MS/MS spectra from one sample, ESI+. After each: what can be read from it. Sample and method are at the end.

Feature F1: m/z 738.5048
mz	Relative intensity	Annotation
738.5057	999	C39H74NNaO8P+ (precursor)
164.0094	588	C2H8NNaO4P+
563.5013	246
695.4626	199	C37H69NaO8P+ (loss of C2H5N)
120.9666	196
735.4681	175
549.4865	162
597.4812	136
145.9958	112
696.4623	107	C36H68NNaO8P+ (loss of C3H6)
575.5164	105	C34H72O4P+
83.0842	102
734.4637	94
251.2468	92
Assignment: C39H74NNaO8P+; most likely C39H74NO8P as [M+Na]+. No structure assigned. Likely class: Glycerophospholipids. It comes off at 6.9 min.

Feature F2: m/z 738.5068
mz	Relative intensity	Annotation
738.5066	999	C39H74NNaO8P+ (precursor)
164.0078	320	C2H8NNaO4P+
120.9671	235
81.0721	158
549.4888	143
563.5046	116
195.0047	91
597.4998	89
313.2818	81
575.4980	81
550.4948	80
121.1049	71
735.4604	68
593.5354	61
Assignment: C39H74NNaO8P+; most likely C39H74NO8P as [M+Na]+. No structure assigned. Likely class: Glycerophospholipids. It comes off at 7.0 min.

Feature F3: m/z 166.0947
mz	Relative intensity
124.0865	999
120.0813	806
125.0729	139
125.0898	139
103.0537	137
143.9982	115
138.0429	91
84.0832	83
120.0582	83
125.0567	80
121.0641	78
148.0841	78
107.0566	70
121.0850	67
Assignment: Fragments with one fitting formula: 124.0865 C6H10N3+. No formula scored well. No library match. It comes off at 7.0 min.

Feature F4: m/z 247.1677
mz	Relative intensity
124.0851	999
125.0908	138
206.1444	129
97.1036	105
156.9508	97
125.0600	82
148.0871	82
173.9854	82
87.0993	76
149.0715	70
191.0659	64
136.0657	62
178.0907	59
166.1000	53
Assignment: Ion formula C12H19N6+; adduct and structure open. A better scan would help confirm this. Some main peaks are unassigned, so the spectrum may be mixed. It comes off at 7.1 min.

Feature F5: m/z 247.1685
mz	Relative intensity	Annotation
124.0870	999	C6H10N3+
206.1371	105
166.0540	76
176.0846	74
181.1045	65
148.0832	63
221.1443	58
175.0572	54
189.1231	49
173.0485	47
204.1137	47
81.0221	40
143.1220	40
163.9667	40
Assignment: Ion formula C12H19N6+; adduct and structure open. A better scan would help confirm this. It comes off at 7.1 min.

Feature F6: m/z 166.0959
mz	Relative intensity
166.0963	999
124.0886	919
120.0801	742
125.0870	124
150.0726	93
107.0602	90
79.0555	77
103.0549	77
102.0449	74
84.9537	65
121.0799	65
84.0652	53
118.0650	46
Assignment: C8H12N3O+; most likely C8H11N3O as [M+H]+. No structure assigned. It comes off at 7.0 min.

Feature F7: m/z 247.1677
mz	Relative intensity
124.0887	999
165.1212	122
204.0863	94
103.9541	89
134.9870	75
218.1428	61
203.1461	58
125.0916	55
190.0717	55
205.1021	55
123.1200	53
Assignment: Best ion formula, uncertain: C12H19N6+. A better scan would help confirm this. Some main peaks are unassigned, so the spectrum may be mixed. It comes off at 7.1 min.

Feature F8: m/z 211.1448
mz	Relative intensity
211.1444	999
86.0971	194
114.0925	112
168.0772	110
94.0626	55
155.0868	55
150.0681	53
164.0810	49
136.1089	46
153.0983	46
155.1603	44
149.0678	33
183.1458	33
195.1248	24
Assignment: C11H19N2O2+; most likely C11H18N2O2 as [M+H]+. No structure assigned. It comes off at 6.7 min.

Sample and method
Source: Escherichia coli
Instrument: maXis 4G
Preparation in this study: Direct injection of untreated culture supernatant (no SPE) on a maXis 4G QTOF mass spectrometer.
Setting: American Gut bloom isolates
Method: direct injection, maXis 4G
Material: culture supernatant
Extract: untreated, no SPE
Title: AMG Bloom Attack untreated supernatant
MassIVE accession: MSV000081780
